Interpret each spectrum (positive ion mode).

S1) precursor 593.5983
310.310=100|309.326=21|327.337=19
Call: Composition C38H77N2O2+; not identified further. RT = 33.2 min

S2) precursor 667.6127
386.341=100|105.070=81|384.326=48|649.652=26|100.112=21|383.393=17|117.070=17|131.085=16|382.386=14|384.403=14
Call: Low-mass fragments fit 117.070 C9H9+, 105.070 C8H9+, 100.112 C6H14N+. RT = 32.9 min

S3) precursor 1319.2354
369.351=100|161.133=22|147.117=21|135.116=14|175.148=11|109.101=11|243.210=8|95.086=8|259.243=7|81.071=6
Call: Ion formula probably C90H160NO4+. This ion alone may not settle the call. RT = 33.1 min

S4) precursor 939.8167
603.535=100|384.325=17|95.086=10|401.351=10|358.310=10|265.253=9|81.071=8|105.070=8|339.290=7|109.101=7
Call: Low-mass fragments fit 105.070 C8H9+, 95.086 C7H11+, 81.071 C6H9+. RT = 32.9 min

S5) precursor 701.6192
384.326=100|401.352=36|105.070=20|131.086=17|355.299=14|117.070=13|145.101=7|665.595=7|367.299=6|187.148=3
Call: Fragments: 131.086 C10H11+, 105.070 C8H9+. Ion formula probably C44H81N2O4+. Likely class: Fatty Acyls. RT = 33.0 min.
Candidates for C44H80N2O4 [M+H]+, with the chance of each: CCCCCCC(O)CCCCCCCCCCC(=O)NCc1cccc(CNC(=O)CCCCCCCCCCC(O)CCCCCC)c1, p=0.42; other, p=0.58

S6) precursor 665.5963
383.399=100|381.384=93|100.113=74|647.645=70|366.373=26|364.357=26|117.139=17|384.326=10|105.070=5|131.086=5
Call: Low-mass fragments fit 117.139 C6H17N2+, 105.070 C8H9+, 100.113 C6H14N+. RT = 32.8 min

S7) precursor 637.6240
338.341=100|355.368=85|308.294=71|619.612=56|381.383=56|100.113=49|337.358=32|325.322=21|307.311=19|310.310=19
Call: Fragment formulas: 337.358 C22H45N2+, 325.322 C20H41N2O+, 100.113 C6H14N+. Likely formula C40H80N2O3 ([M+H]+, ion C40H81N2O3+). RT = 33.2 min

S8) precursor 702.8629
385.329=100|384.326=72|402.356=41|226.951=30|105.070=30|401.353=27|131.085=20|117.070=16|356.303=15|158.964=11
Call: Low-mass fragments fit 131.085 C10H11+, 117.070 C9H9+, 105.070 C8H9+. RT = 33.0 min

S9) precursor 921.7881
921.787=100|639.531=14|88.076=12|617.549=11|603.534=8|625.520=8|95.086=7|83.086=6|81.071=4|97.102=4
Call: Fragment formulas: 617.549 C38H74NaO4+, 603.534 C37H72NaO4+, 97.102 C7H13+, 95.086 C7H11+, 83.086 C6H11+, 81.071 C6H9+. Composition C58H106NaO6+; not identified further. RT = 32.9 min

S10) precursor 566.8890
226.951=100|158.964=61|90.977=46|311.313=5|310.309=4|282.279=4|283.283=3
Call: Reads as inorganic or metal-containing ion. RT = 33.1 min

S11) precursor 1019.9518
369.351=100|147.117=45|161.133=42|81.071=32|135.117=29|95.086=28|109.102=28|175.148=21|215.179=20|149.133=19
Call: Low-mass fragments fit 135.117 C10H15+, 95.086 C7H11+, 81.071 C6H9+. RT = 33.1 min

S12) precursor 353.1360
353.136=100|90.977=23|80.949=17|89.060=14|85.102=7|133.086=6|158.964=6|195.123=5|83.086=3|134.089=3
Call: Low-mass fragments fit 133.086 C6H13O3+, 89.060 C4H9O2+, 85.102 C6H13+. Often a marker: 133.086 (polyethylene glycol unit), 89.060 (polyethylene glycol unit); isomers are possible. RT = 32.9 min

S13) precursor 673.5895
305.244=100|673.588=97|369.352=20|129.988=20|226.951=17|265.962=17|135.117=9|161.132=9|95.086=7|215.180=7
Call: Ion formula probably C45H78NaO2+. This scan alone may not settle the call. RT = 33.0 min

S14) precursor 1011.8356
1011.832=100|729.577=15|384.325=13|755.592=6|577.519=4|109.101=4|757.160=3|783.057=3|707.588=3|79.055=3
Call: Low-mass fragments fit 109.101 C8H13+, 79.055 C6H7+. RT = 33.0 min

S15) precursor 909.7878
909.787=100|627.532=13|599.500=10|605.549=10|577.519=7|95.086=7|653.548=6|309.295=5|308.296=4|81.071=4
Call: Fragment formulas: 653.548 C41H74NaO4+, 605.549 C37H74NaO4+, 95.086 C7H11+, 81.071 C6H9+. Composition C57H106NaO6+; not identified further. Likely class: Glycerolipids. RT = 33.2 min

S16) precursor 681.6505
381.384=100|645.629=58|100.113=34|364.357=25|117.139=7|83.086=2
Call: Assigned ions: 117.139 C6H17N2+, 100.113 C6H14N+. Composition C42H85N2O4+; not identified further. RT = 33.0 min

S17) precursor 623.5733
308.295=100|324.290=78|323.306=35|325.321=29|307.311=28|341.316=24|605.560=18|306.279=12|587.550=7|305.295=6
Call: Likely formula C38H74N2O4 ([M+H]+, ion C38H75N2O4+). RT = 33.1 min

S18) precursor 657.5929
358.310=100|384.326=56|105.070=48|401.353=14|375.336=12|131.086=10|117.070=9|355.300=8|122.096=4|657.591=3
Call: Fragment formulas: 401.353 C26H45N2O+, 105.070 C8H9+. Ion formula probably C42H77N2O3+. RT = 33.0 min

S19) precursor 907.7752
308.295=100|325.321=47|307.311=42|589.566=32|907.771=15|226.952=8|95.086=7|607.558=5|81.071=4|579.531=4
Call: Ion formula probably C57H104NaO6+. This ion alone may not settle the call. Some main peaks are unassigned, so the spectrum may be mixed. RT = 33.2 min

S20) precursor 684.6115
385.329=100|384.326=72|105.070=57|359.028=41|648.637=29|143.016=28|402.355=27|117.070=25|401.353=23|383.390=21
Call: Neutral losses: HCl to 648.637. Low-mass fragments fit 117.070 C9H9+, 105.070 C8H9+. RT = 33.1 min

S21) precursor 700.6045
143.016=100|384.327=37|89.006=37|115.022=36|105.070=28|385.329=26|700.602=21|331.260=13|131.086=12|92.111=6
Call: Low-mass fragments fit 131.086 C10H11+, 105.070 C8H9+. RT = 33.2 min

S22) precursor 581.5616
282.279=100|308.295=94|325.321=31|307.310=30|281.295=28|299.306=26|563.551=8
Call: Likely formula C36H72N2O3 ([M+H]+, ion C36H73N2O3+). RT = 33.0 min

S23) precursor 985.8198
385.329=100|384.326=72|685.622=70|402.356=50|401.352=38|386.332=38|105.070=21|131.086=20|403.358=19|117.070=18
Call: Composition C63H110NaO6+; not identified further. This ion alone may not settle the call. RT = 32.9 min

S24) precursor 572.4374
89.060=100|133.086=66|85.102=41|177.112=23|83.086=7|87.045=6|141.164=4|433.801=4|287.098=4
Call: Peaks explained: 177.112 C8H17O4+, 133.086 C6H13O3+, 89.060 C4H9O2+, 87.045 C4H7O2+, 85.102 C6H13+, 83.086 C6H11+. [M+NH4]+ of C28H58O10; a weak lead is CCCCCCCCCCOCCOCCOCCOCCOCCOCCOCCOCCOCCO or something close to it. RT = 33.0 min.
Candidates for C28H58O10 [M+NH4]+, with the chance of each: CCCCCCCCCCOCCOCCOCCOCCOCCOCCOCCOCCOCCO, p=0.32; CC(C)CCCCCCCOCCOCCOCCOCCOCCOCCOCCOCCOCCO, p=0.04; other, p=0.64

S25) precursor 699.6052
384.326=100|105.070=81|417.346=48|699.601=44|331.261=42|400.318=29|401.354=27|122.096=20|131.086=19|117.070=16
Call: Fragments: 401.354 C26H45N2O+, 331.261 C17H35N2O4+, 105.070 C8H9+. Ion formula probably C44H79N2O4+. RT = 33.1 min.
Candidates for C44H78N2O4 [M+H]+, with the chance of each: CCCCCCC(O)CC=CCCCCCCCC(=O)NCc1cccc(CNC(=O)CCCCCCCCCCC(O)CCCCCC)c1 (in silico), p=0.15; other, p=0.85

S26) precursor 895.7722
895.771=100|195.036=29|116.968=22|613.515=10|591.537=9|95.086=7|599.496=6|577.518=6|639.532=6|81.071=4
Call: Composition C56H104NaO6+; not identified further. This ion alone may not settle the call. RT = 33.2 min

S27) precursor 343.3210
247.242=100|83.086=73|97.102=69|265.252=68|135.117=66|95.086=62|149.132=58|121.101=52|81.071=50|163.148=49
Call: Peaks explained: 135.117 C10H15+, 97.102 C7H13+, 83.086 C6H11+. Likely formula C21H42O3 ([M+H]+, ion C21H43O3+). RT = 33.2 min

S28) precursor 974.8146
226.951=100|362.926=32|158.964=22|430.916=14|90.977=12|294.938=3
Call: Probably not a sample metabolite as such: salt cluster ion, C14H10O24F6Na13+. RT = 33.1 min

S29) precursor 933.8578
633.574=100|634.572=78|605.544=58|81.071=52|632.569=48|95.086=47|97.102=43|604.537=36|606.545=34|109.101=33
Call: Composition C58H113N2O6+; not identified further. This ion alone may not settle the call. RT = 33.1 min

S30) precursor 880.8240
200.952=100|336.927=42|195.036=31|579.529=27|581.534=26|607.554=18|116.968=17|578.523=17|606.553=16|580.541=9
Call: Ion formula probably C55H108NO6+. The selected precursor is its M+2 isotope peak. RT = 33.1 min

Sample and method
Organism: Homo sapiens
MS platform: Exactive (Thermo Scientific)
Preparation in this study: Lipids extracted from cells, resuspended in chloroform/methanol 2:1; Ultimate 3000 UHPLC, Accucore C18 reverse phase column, Q Exactive Orbitrap, positive ESI, m/z 250-1800.
Sample: material: hepatoma cells; extract: chloroform/methanol; strain: HepG2; treatment: untreated control
Data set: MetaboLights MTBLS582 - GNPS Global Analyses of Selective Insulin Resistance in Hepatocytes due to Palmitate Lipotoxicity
